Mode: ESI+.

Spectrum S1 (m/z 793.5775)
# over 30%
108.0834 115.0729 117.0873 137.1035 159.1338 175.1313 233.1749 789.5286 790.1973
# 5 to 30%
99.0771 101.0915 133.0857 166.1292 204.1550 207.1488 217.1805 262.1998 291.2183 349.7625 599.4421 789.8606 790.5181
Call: Ion formula probably C44H83NaO8P+. This ion alone may not settle the call. RT = 6.3 min

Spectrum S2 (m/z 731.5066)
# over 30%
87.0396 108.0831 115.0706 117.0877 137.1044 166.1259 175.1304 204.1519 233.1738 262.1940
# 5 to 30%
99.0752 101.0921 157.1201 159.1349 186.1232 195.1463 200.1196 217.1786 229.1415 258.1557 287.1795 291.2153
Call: Ion formula probably C41H73NaO7P+. This ion alone may not settle the call. RT = 6.1 min

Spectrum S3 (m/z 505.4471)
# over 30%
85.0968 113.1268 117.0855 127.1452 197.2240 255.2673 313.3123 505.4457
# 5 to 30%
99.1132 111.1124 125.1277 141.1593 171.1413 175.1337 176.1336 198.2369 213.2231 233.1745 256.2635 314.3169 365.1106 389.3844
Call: Ion formula probably C29H61O6+. RT = 6.3 min

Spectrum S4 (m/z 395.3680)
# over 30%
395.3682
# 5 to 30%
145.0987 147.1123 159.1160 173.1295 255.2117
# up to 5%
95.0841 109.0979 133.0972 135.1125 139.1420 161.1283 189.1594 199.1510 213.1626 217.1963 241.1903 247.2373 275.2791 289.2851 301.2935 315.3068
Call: Ion formula probably C29H47+. RT = 6.0 min

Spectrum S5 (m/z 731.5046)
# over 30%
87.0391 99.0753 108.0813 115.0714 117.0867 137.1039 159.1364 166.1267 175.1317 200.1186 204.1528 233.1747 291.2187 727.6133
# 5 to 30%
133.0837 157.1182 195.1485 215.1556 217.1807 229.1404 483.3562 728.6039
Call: Ion formula probably C41H73NaO7P+. This ion alone may not settle the call. RT = 6.1 min

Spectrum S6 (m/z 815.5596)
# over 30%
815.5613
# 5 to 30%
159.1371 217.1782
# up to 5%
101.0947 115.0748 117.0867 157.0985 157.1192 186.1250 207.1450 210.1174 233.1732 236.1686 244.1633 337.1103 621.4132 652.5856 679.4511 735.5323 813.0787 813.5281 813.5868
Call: Ion formula probably C46H81NaO8P+. This ion alone may not settle the call. Estimated probability 0.59. RT = 6.3 min.
Assigned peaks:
- 101.0947: C6H13O+
- 115.0748: C6H11O2+
- 159.1371: C9H19O2+
- 217.1782: C12H25O3+
- 233.1732: C12H25O4+
- 815.5613: C46H81NaO8P+ (precursor)

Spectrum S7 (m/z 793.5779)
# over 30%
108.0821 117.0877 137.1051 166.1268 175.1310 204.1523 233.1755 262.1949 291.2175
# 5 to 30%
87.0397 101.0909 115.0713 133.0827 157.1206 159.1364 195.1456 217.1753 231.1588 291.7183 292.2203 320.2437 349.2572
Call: Ion formula probably C44H83NaO8P+. This ion alone may not settle the call. RT = 6.3 min

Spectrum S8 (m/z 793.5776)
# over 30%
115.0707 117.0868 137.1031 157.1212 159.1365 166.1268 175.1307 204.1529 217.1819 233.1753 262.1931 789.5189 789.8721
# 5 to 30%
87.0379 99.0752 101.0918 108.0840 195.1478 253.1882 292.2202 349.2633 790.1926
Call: Ion formula probably C44H83NaO8P+. This ion alone may not settle the call. RT = 6.3 min

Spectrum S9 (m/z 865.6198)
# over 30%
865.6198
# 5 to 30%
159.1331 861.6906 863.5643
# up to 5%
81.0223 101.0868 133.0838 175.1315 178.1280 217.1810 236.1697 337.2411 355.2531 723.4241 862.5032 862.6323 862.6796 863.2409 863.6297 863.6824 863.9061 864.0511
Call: Ion formula probably C44H90NaO14+. This ion alone may not settle the call. RT = 6.0 min

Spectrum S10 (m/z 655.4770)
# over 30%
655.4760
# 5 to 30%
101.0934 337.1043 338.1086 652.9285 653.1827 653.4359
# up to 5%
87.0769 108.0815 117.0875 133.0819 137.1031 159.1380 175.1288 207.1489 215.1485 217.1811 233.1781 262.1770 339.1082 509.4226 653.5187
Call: Small ions: 108.0815 C7H10N+. RT = 6.1 min

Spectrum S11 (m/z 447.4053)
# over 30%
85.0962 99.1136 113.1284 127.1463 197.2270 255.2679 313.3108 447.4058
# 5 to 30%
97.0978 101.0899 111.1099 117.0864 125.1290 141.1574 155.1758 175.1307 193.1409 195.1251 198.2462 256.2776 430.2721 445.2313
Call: Ion formula probably C26H55O5+. A better scan would help confirm this. RT = 6.1 min

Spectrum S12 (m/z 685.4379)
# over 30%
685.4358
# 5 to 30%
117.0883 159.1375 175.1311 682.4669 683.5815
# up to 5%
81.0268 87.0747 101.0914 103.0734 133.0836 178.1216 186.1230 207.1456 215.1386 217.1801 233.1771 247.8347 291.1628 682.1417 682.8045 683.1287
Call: Ion formula C42H63NaO4P+; adduct and structure open. This ion alone may not settle the call. RT = 6.4 min

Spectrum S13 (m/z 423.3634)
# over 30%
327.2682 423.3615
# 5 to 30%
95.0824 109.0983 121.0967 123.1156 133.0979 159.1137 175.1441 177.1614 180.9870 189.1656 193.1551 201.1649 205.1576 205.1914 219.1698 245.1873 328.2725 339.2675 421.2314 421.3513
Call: Ion C30H47O+, likely [M+H]+ of C30H46O; structure open. RT = 6.0 min

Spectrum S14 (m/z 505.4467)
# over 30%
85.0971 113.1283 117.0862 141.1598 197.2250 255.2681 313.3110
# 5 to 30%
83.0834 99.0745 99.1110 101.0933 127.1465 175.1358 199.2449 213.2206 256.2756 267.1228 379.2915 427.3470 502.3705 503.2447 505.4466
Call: Ion formula probably C29H61O6+. Much of the strong signal is not assigned to this ion. RT = 6.2 min

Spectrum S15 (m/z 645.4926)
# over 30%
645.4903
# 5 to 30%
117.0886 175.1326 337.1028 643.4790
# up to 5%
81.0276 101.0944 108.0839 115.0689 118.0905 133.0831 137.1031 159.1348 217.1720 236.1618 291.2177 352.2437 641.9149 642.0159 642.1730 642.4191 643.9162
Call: Ion formula probably C34H70NaO9+. This ion alone may not settle the call. RT = 6.0 min

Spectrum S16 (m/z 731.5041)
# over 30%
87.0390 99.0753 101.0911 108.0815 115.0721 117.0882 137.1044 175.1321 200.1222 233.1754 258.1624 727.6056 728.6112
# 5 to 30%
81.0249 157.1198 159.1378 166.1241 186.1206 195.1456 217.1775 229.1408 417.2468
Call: Ion formula probably C41H73NaO7P+. This ion alone may not settle the call. Much of the strong signal is not assigned to this ion. RT = 6.1 min

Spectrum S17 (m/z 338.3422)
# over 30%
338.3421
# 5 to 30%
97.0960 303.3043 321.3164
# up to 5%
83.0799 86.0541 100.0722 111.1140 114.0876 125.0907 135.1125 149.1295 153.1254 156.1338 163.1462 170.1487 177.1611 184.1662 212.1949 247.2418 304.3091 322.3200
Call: Ion formula C22H44NO+; adduct and structure open. A better scan would help confirm this. RT = 5.9 min

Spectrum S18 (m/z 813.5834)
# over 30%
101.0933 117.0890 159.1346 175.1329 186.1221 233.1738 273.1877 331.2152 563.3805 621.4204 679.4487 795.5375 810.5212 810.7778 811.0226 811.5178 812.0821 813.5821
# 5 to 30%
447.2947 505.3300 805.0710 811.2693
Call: Ion formula probably C47H83NaO7P+. This ion alone may not settle the call. RT = 6.4 min

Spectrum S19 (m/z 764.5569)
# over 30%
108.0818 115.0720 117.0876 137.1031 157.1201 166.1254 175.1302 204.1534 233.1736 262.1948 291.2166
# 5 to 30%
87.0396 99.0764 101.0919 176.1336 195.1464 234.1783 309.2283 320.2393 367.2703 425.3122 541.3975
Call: Ion formula probably C42H79NNaO9+. This ion alone may not settle the call. RT = 6.2 min

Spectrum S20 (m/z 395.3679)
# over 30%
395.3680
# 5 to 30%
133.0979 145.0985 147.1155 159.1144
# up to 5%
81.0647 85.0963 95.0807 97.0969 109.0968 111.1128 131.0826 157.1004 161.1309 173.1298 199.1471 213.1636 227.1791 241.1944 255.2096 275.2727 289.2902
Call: Ion formula probably C29H47+. A better scan would help confirm this. RT = 6.0 min

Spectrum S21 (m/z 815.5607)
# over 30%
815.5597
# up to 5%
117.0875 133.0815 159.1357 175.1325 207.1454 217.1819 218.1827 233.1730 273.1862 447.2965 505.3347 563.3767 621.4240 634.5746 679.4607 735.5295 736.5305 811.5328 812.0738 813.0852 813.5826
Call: Ion formula probably C46H81NaO8P+. This ion alone may not settle the call. RT = 6.3 min

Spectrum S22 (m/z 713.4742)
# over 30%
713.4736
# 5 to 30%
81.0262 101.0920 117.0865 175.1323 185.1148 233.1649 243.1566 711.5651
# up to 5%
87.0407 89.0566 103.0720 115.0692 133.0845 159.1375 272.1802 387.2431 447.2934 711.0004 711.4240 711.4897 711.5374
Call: Ion formula probably C37H71NaO9P+. This ion alone may not settle the call. RT = 6.0 min

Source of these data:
Organism: Homo sapiens
Instrument: maXis
Run details: clinical group: healthy; material: skin
Data set: DrugMetabolism
